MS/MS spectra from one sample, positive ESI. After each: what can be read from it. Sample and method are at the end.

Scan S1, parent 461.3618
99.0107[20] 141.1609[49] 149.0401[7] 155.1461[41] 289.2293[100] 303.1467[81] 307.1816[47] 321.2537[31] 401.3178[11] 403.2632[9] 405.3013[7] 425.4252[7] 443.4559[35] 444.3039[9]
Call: Ion formula probably C29H49O4+. This scan alone may not settle the call. Much of the strong signal is not assigned to this ion. RT = 81.6 min

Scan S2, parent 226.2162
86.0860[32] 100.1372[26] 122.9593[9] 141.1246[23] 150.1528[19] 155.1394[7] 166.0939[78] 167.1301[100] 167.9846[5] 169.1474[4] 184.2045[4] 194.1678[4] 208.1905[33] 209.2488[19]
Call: Ion formula probably C14H28NO+. Much of the strong signal is not assigned to this ion. RT = 81.7 min

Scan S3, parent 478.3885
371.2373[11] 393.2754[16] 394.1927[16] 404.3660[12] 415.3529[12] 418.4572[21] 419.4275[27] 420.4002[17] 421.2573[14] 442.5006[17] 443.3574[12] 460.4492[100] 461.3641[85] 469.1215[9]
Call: Ion formula probably C29H52NO4+. RT = 81.7 min

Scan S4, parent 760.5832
184.0246[100][C7H6NO5+] 281.0125[21] 282.1059[7] 283.0551[9] 429.2090[8] 430.0678[4] 431.1859[12] 503.1668[8] 504.1790[11] 505.1784[20] 547.4249[5] 700.6488[5] 742.8915[12] 743.7233[7]
Call: Ion formula probably C42H83NO8P+. Estimated probability 0.83. RT = 81.7 min

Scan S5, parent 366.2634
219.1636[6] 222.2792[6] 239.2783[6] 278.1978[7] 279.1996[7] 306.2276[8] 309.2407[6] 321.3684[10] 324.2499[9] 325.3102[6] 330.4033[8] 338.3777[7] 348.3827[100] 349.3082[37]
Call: Ion formula probably C21H36NO4+. This scan alone may not settle the call. Much of the strong signal is not assigned to this ion. RT = 81.8 min

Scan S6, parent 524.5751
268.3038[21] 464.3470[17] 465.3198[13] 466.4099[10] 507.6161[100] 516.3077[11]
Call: Ion formula probably C35H74NO+. This scan alone may not settle the call. RT = 81.8 min

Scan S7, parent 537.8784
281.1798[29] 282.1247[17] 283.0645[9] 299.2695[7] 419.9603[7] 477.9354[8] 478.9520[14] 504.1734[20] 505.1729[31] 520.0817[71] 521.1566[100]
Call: Likely inorganic or metal-containing ion. This scan alone may not settle the call. Estimated probability 0.78. RT = 81.8 min

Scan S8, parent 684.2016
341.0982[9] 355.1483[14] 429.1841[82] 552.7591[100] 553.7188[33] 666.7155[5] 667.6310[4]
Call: Likely siloxane background ion. This scan alone may not settle the call. Estimated probability 0.93. RT = 81.9 min

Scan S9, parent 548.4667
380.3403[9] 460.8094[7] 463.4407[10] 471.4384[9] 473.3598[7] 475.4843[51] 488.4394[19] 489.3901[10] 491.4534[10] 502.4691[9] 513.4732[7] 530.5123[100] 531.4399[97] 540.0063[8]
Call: Ion formula probably C34H62NO4+. RT = 81.9 min

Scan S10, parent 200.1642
97.0760[4] 98.0965[19][C6H12N+] 116.1070[100][C6H14NO+ (C5H8O lost)] 139.1230[33] 140.1068[7][C8H14NO+ (C3H8O lost)] 140.1263[15] 158.1175[68][C8H16NO2+ (C3H6 lost)] 200.1646[16][C11H22NO2+ precursor]
Call: Likely formula C11H21NO2 ([M+H]+, ion C11H22NO2+). Estimated probability 0.74. RT = 82.0 min

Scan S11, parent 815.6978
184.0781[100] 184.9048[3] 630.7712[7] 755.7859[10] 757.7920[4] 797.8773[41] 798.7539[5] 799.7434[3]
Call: The ion is C47H96N2O6P+. Much of the strong signal is not assigned to this ion. RT = 82.1 min

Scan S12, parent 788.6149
184.0320[100] 184.9547[7] 524.5053[5][C33H66NO3+] 603.7643[44] 647.6354[4][C43H83O3+] 703.5352[3] 728.8373[5] 745.7788[4] 769.9370[8] 770.8531[26] 771.7107[10]
Call: Ion formula probably C44H87NO8P+. Estimated probability 0.59. RT = 82.1 min

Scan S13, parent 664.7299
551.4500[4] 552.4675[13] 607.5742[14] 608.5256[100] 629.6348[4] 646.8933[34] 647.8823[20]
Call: Likely inorganic or metal-containing ion. This scan alone may not settle the call. Estimated probability 0.71. RT = 82.4 min

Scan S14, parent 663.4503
439.2022[4] 495.2645[60][C30H40O4P+] 551.3273[100][C34H48O4P+] 607.3898[59][C38H56O4P+ (C4H8 lost)] 663.4528[13][C42H64O4P+ precursor]
Call: Likely Tris(2,4-di-tert-butylphenyl)phosphate, CC(C)(C)c1ccc(OP(=O)(Oc2ccc(C(C)(C)C)cc2C(C)(C)C)Oc2ccc(C(C)(C)C)cc2C(C)(C)C)c(C(C)(C)C)c1 or a close isomer (C42H63O4P, [M+H]+). Class: Organic phosphoric acids and derivatives. Estimated probability 0.75. RT = 82.4 min.
Chance of each structure for C42H63O4P [M+H]+: Tris(2,4-di-tert-butylphenyl)phosphate, CC(C)(C)c1ccc(OP(=O)(Oc2ccc(C(C)(C)C)cc2C(C)(C)C)Oc2ccc(C(C)(C)C)cc2C(C)(C)C)c(C(C)(C)C)c1 (0.49) | tris(3,5-ditert-butylphenyl) phosphate, CC(C)(C)c1cc(OP(=O)(Oc2cc(C(C)(C)C)cc(C(C)(C)C)c2)Oc2cc(C(C)(C)C)cc(C(C)(C)C)c2)cc(C(C)(C)C)c1 (0.04) | not listed (0.47)

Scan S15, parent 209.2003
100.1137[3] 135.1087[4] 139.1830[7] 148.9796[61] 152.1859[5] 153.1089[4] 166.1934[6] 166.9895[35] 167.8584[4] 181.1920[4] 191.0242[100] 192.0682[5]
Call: Ion formula probably C13H25N2+. This scan alone may not settle the call. Much of the strong signal is not assigned to this ion. RT = 82.4 min

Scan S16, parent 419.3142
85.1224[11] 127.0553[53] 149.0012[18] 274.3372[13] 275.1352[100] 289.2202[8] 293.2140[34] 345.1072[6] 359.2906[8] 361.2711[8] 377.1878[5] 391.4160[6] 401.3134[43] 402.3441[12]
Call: Ion formula probably C26H43O4+. This scan alone may not settle the call. Much of the strong signal is not assigned to this ion. RT = 82.4 min

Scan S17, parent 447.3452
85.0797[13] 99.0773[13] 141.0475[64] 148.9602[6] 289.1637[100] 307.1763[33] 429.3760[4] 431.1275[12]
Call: Ion formula probably C28H47O4+. This scan alone may not settle the call. Much of the strong signal is not assigned to this ion. RT = 82.5 min

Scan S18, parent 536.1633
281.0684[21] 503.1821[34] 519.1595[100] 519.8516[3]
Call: Likely siloxane background ion. This scan alone may not settle the call. Estimated probability 0.93. RT = 82.6 min

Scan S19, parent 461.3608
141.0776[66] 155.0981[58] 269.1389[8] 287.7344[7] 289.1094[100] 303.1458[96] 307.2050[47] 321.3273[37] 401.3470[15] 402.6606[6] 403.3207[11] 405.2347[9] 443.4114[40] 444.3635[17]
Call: Ion formula probably C29H49O4+. This scan alone may not settle the call. Much of the strong signal is not assigned to this ion. RT = 82.6 min

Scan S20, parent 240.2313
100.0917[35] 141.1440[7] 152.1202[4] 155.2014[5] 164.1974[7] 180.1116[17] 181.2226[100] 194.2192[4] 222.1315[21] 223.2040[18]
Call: Ion formula probably C15H30NO+. This scan alone may not settle the call. Much of the strong signal is not assigned to this ion. RT = 82.6 min

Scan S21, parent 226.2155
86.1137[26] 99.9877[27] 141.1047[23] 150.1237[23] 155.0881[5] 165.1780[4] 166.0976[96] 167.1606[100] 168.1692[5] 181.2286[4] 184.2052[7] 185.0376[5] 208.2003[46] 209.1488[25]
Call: Ion formula probably C14H28NO+. This scan alone may not settle the call. Much of the strong signal is not assigned to this ion. RT = 82.7 min

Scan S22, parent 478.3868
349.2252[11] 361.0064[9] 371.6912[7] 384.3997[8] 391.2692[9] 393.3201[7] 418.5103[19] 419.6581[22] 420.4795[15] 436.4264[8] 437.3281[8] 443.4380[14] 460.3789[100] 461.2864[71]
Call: Ion formula probably C29H52NO4+. This scan alone may not settle the call. RT = 82.7 min

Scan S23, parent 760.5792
184.0149[100][C7H7NO3P+] 281.0529[14] 282.0135[7] 283.0878[7] 429.1199[5] 430.1027[5] 431.1988[11] 503.1853[9] 504.2138[12] 505.1758[19] 700.7119[5] 742.1569[3] 742.8539[16] 743.6707[10]
Call: Ion formula probably C42H83NO8P+. This scan alone may not settle the call. Estimated probability 0.89. RT = 82.8 min

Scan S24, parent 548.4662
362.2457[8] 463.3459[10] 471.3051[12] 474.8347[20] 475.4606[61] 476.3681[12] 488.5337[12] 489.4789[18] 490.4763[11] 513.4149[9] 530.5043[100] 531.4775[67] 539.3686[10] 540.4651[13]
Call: Ion formula probably C34H62NO4+. This scan alone may not settle the call. RT = 82.9 min

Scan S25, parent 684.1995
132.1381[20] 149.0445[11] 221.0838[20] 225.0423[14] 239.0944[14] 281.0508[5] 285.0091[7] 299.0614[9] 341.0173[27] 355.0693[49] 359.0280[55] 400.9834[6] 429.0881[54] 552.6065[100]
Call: Likely siloxane background ion. Estimated probability 0.95. RT = 82.9 min

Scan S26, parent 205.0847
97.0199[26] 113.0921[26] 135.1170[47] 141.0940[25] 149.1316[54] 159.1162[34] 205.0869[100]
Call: Ion formula probably C12H13O3+. This scan alone may not settle the call. RT = 83.0 min

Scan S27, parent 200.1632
98.0964[19][C6H12N+] 99.0804[4] 116.1069[100][C6H14NO+ (C5H8O lost)] 139.1228[20] 140.1068[8][C8H14NO+ (C3H8O lost)] 140.1262[6] 158.1174[70][C8H16NO2+ (C3H6 lost)] 200.1643[14][C11H22NO2+ precursor]
Call: Likely formula C11H21NO2 ([M+H]+, ion C11H22NO2+). Estimated probability 0.74. RT = 83.0 min

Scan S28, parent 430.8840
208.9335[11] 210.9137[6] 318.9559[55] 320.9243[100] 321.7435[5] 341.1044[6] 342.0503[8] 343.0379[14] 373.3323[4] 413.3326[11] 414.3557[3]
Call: Likely inorganic or metal-containing ion. This scan alone may not settle the call. Estimated probability 0.76. RT = 83.2 min

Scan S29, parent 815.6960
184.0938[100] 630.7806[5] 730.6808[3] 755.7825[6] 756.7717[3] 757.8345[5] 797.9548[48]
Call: Ion formula probably C47H96N2O6P+. This scan alone may not settle the call. RT = 83.2 min

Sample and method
Species: Homo sapiens
Instrument: LTQ Orbitrap Velos
Method: lipidomics LC-MS/MS, HSST3 column, positive mode
Treatment: mock infection (control)
Material: primary lung fibroblasts
Time: 36 h
Study: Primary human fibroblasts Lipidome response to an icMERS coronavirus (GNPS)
